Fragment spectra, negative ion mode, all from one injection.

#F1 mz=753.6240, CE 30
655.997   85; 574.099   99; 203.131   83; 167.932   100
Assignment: Best ion formula, uncertain: C45H85O8-. This scan alone may not settle the call. Some main peaks are unassigned, so the spectrum may be mixed. Retention 1047 s.

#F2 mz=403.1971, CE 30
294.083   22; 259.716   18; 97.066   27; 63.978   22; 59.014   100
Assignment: Best ion formula, uncertain: C19H31O9-. Confidence 0.85. The spectrum may be mixed. Retention 1047 s.
Fragment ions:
  59.014: C2H3O2-
  97.066: C6H9O-

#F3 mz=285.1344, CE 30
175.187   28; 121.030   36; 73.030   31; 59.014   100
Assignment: Best ion formula, uncertain: C14H21O6-. Confidence 0.90. The spectrum may be mixed. Retention 1048 s.
Fragment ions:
  59.014: C2H3O2-
  73.030: C3H5O2-
  121.030: C7H5O2-

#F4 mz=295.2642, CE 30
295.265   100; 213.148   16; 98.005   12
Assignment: Ion formula C19H35O2-; adduct and structure open. May be an in-source fragment. The spectrum may be mixed. Retention 1048 s.

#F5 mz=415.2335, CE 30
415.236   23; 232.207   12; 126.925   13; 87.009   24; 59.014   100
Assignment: Best ion formula, uncertain: C21H35O8-. Confidence 0.87. The spectrum may be mixed. Retention 1048 s.
Fragment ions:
  59.014: C2H3O2-
  87.009: C3H3O3-
  415.236: C21H35O8- precursor

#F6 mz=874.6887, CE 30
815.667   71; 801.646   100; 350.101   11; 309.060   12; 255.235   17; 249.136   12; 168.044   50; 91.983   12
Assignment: Best ion formula, uncertain: C49H94NO11-. The selected precursor is its M+2 isotope peak. Confidence 0.55. Retention 1049 s.

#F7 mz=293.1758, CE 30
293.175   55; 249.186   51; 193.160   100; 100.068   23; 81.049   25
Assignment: C17H25O4-; most likely C17H26O4 as [M-H]-. No structure assigned. Confidence 0.79. Retention 1049 s.
Structure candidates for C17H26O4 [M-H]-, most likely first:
  CC(C(=O)O)C(=O)OC1(C(C)C)C2CC3CC(C2)CC1C3 0.09
  CC(C(=O)O)C(=O)OC1(C(C)C)CC2CC1C1CCCC21 0.04
  something else 0.87
Fragment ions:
  193.160: C13H21O-
  249.186: C16H25O2- (loss of CO2)
  293.175: C17H25O4- precursor

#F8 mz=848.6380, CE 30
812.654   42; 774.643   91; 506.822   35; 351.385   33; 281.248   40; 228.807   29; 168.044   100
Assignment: Best ion formula, uncertain: C46H91NO10P-. Retention 1049 s.

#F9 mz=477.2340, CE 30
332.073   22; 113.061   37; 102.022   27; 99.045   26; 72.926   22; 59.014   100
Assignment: Best ion formula, uncertain: C22H37O11-. Confidence 0.81. The spectrum may be mixed. Retention 1049 s.
Fragment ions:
  59.014: C2H3O2-
  99.045: C5H7O2-
  113.061: C6H9O2-

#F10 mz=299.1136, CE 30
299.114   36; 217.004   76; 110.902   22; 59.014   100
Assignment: Best ion formula, uncertain: C14H19O7-. This scan alone may not settle the call. Confidence 0.88. The spectrum may be mixed. Retention 1049 s.
Fragment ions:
  59.014: C2H3O2-
  299.114: C14H19O7- precursor

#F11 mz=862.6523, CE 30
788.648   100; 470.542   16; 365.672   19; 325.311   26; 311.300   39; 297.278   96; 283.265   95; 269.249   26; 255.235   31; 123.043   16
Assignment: Best ion formula, uncertain: C47H93NO10P-. This scan alone may not settle the call. Retention 1049 s.

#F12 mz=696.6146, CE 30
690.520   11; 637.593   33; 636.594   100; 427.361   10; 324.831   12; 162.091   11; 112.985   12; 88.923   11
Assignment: Best ion formula, uncertain: C42H82NO6-. Confidence 0.75. Retention 1049 s.
Fragment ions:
  636.594: C40H78NO4- (loss of C2H4O2)

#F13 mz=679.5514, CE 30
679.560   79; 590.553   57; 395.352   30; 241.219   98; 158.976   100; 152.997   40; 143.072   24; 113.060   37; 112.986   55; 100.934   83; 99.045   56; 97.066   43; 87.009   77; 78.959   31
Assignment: Unknown. Retention 1050 s.

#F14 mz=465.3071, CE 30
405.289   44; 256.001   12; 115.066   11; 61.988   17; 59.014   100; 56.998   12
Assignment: Unknown. Retention 1050 s.

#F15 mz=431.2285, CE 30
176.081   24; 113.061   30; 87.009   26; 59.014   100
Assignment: Ion formula C21H35O9-; adduct and structure open. This scan alone may not settle the call. Confidence 0.98. Retention 1050 s.
Fragment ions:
  59.014: C2H3O2-
  87.009: C3H3O3-
  113.061: C6H9O2-

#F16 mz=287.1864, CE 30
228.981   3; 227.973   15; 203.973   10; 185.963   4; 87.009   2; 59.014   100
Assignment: Best ion formula, uncertain: C15H27O5-. This ion alone may not settle the call. Confidence 0.83. The spectrum may be mixed. Retention 1051 s.
Fragment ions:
  59.014: C2H3O2-

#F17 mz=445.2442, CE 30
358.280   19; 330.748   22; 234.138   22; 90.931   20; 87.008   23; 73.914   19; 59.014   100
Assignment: Best ion formula, uncertain: C22H37O9-. This scan alone may not settle the call. Confidence 0.71. The spectrum may be mixed. Retention 1051 s.
Fragment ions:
  59.014: C2H3O2-
  87.008: C3H3O3-

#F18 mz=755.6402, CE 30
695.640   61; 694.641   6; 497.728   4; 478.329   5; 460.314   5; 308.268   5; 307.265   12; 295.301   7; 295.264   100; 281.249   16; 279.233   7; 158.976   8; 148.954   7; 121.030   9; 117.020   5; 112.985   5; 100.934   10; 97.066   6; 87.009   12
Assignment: No confident match or formula. Retention 1051 s.

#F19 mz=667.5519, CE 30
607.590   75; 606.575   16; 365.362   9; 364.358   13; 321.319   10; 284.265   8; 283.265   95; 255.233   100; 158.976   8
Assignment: Best ion formula, uncertain: C40H75O7-. This scan alone may not settle the call. Confidence 0.78. Retention 1051 s.
Fragment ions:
  255.233: C16H31O2-
  283.265: C18H35O2-

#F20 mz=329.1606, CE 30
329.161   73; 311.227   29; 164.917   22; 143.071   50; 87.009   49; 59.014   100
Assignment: Ion formula C16H25O7-; adduct and structure open. This scan alone may not settle the call. Confidence 0.93. The spectrum may be mixed. Retention 1052 s.
Fragment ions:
  59.014: C2H3O2-
  87.009: C3H3O3-
  143.071: C7H11O3-
  329.161: C16H25O7- precursor

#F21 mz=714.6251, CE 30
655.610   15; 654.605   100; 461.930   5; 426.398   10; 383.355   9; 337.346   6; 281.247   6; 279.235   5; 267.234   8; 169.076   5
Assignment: Likely the lipid Cer 40:0;O4 (C40H81NO5, [M+CH3COO]-). Confidence 0.89. Retention 1052 s.
Fragment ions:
  267.234: C17H31O2-
  654.605: C40H80NO5- (loss of C2H4O2)

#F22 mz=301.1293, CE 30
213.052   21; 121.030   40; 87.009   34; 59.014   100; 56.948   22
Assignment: Best ion formula, uncertain: C14H21O7-. Confidence 0.64. The spectrum may be mixed. Retention 1052 s.
Fragment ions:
  59.014: C2H3O2-
  87.009: C3H3O3-
  121.030: C7H5O2-

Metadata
Species: Caenorhabditis elegans
Instrument: Thermo Orbitrap ID-X Tribrid
Preparation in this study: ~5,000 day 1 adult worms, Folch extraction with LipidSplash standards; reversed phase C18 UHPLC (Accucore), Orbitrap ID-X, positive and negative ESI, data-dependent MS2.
Sample: time: day 1 adult; genotype: wild type; method: negative mode lipidomics, C18; material: whole worms (day 1 adults); medium: NGM plates with OP50, 51 mM NaCl
Data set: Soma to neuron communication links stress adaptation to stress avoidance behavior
